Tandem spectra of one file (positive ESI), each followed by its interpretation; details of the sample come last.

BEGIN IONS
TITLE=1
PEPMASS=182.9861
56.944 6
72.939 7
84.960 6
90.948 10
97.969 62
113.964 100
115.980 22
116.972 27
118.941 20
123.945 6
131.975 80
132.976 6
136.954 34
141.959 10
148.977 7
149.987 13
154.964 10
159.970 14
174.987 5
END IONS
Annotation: Likely inorganic or metal-containing ion. Retention 6 s.

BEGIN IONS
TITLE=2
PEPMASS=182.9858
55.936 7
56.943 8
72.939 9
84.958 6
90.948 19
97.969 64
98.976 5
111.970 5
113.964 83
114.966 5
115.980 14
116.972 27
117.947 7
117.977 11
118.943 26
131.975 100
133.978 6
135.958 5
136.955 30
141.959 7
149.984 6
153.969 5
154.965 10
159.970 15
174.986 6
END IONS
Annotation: Likely inorganic or metal-containing ion. Retention 55 s.

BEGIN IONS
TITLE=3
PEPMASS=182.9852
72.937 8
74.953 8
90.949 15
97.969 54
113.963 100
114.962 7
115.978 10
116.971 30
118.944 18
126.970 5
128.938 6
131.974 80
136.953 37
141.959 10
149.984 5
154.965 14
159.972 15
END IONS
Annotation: Likely inorganic or metal-containing ion. Retention 86 s.

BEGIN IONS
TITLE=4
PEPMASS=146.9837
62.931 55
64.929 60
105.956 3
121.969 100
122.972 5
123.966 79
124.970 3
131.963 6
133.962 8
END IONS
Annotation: Likely inorganic or metal-containing ion. Retention 587 s.

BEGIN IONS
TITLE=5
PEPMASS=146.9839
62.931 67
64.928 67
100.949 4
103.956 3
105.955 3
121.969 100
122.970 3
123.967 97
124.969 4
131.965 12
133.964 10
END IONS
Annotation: Likely inorganic or metal-containing ion. Retention 617 s.

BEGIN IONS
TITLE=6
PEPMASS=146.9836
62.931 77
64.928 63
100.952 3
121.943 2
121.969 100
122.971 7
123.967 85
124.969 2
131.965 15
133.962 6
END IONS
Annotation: Likely inorganic or metal-containing ion. Retention 649 s.

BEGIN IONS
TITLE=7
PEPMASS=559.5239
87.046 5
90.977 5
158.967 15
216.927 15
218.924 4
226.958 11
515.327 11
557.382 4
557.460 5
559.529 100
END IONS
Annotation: Likely inorganic or metal-containing ion. Retention 662 s.

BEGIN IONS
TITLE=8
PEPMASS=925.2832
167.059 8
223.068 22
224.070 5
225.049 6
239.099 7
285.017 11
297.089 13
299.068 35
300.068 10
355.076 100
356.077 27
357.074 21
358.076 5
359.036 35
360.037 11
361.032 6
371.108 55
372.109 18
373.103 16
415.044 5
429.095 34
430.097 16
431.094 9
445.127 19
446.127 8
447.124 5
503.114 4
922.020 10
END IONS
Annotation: Likely siloxane background ion. Retention 673 s.

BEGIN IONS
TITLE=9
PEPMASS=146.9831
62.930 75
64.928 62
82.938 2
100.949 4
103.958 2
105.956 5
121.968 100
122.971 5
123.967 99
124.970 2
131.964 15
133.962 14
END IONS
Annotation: Likely inorganic or metal-containing ion. Retention 680 s.

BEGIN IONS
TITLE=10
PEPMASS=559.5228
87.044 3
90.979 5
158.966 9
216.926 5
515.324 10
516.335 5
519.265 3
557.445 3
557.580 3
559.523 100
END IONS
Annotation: Likely inorganic or metal-containing ion. This scan alone may not settle the call. Retention 695 s.

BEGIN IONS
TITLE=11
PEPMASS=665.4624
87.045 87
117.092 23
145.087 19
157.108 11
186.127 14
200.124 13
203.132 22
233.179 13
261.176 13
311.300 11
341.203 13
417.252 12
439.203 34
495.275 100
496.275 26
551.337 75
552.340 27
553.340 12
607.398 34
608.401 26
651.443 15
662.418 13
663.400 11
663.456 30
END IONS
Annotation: Best ion formula, uncertain: C42H64O4P+. What was isolated is the M+2 isotope of that ion. Retention 697 s.

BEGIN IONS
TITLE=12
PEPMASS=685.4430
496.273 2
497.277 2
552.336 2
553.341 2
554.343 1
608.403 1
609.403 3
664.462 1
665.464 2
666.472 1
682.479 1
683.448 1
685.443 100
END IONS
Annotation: Likely Tris(2,4-di-tert-butylphenyl)phosphate, CC(C)(C)c1ccc(OP(=O)(Oc2ccc(C(C)(C)C)cc2C(C)(C)C)Oc2ccc(C(C)(C)C)cc2C(C)(C)C)c(C(C)(C)C)c1 (C42H63O4P, [M+Na]+). Class: Organic phosphoric acids and derivatives. Another ion of the same compound would help confirm this. Retention 698 s.

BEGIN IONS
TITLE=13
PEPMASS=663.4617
87.045 18
117.091 4
158.966 4
186.125 5
200.126 5
203.133 6
226.956 6
233.175 7
311.295 7
383.143 8 C22H24O4P+
417.247 6
439.208 30 C26H32O4P+
440.213 15
495.272 100 C30H40O4P+ (loss of C12H24)
496.277 45
497.273 8
551.335 94 C34H48O4P+ (loss of C8H16)
552.338 34
553.338 4
568.385 4
607.398 48 C38H56O4P+ (loss of C4H8)
608.401 19
609.406 6
651.446 4
661.467 5
663.458 19 C42H64O4P+ precursor
END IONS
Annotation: Likely Tris(2,4-di-tert-butylphenyl)phosphate, CC(C)(C)c1ccc(OP(=O)(Oc2ccc(C(C)(C)C)cc2C(C)(C)C)Oc2ccc(C(C)(C)C)cc2C(C)(C)C)c(C(C)(C)C)c1 (C42H63O4P, [M+H]+). Class: Organic phosphoric acids and derivatives. Retention 700 s.
Ranked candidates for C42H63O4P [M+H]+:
- Tris(2,4-di-tert-butylphenyl)phosphate, CC(C)(C)c1ccc(OP(=O)(Oc2ccc(C(C)(C)C)cc2C(C)(C)C)Oc2ccc(C(C)(C)C)cc2C(C)(C)C)c(C(C)(C)C)c1: 0.80
- not listed: 0.20

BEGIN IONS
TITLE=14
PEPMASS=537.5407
254.251 2
281.299 17 C18H37N2+
282.283 100 C18H36NO+
283.287 20
284.290 2
299.310 26
300.312 6
310.314 1
537.540 4 C34H69N2O2+ precursor
END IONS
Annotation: [M+H]+ of C34H68N2O2; a weak lead is N-[2-(hexadecanoylamino)ethyl]hexadecanamide, CCCCCCCCCCCCCCCC(=O)NCCNC(=O)CCCCCCCCCCCCCCC or something close to it. This scan alone may not settle the call. Retention 703 s.
Ranked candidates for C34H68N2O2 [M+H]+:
- N-[2-(hexadecanoylamino)ethyl]hexadecanamide, CCCCCCCCCCCCCCCC(=O)NCCNC(=O)CCCCCCCCCCCCCCC: 0.52
- not listed: 0.48

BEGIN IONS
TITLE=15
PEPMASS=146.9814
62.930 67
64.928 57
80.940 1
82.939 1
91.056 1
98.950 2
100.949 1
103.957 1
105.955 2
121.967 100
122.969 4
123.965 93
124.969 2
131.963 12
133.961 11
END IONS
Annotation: Likely inorganic or metal-containing ion. Retention 731 s.

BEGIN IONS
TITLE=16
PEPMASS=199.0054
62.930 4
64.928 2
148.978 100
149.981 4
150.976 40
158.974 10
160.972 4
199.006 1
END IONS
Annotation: Likely inorganic or metal-containing ion. Retention 731 s.

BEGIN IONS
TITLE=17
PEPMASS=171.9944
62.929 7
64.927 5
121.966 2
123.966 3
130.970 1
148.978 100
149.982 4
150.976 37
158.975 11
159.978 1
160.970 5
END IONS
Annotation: Likely inorganic or metal-containing ion. Retention 733 s.

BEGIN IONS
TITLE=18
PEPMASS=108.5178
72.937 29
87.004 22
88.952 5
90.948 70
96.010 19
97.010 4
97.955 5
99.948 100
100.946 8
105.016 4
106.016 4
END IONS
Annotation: Likely inorganic or metal-containing ion. Retention 739 s.

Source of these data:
Mass spectrometer: maXis
Study design: Leptospira were grown in two media, EMJH and a minimal medium (MM), and extracted at different culture volumes to optimize extraction. Metabolite profiles are compared across media and volumes, with blank injections as controls.
Run details: method: C18 RP-UHPLC, maXis Impact, positive mode; run type: blank
Repository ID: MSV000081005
